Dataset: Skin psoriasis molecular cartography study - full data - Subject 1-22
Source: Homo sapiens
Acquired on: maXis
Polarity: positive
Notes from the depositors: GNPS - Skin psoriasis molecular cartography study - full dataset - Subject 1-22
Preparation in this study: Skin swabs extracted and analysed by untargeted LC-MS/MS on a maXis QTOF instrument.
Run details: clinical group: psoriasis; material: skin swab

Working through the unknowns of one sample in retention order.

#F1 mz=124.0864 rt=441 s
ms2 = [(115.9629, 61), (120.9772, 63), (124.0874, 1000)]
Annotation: Best ion formula, uncertain: C6H10N3+. This scan alone may not settle the call.

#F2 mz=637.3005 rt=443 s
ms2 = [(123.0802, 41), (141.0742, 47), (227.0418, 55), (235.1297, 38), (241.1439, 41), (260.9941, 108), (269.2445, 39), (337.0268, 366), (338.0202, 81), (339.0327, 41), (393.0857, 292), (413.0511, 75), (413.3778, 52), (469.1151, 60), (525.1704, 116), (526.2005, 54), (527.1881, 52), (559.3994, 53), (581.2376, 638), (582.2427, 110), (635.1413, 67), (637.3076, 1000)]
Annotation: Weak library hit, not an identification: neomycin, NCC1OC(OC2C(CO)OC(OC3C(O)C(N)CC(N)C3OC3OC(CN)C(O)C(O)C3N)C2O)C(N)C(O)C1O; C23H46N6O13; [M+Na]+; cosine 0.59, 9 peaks. Formula: undetermined. Precursor loses C4H8 to 581.2376.

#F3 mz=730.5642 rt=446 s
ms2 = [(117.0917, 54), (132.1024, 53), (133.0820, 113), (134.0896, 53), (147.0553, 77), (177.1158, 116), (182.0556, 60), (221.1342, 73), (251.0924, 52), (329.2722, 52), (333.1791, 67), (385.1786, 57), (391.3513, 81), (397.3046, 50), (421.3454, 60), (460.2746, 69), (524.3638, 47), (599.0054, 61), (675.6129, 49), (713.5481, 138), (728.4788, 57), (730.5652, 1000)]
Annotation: Best ion formula, uncertain: C37H80NO12+.
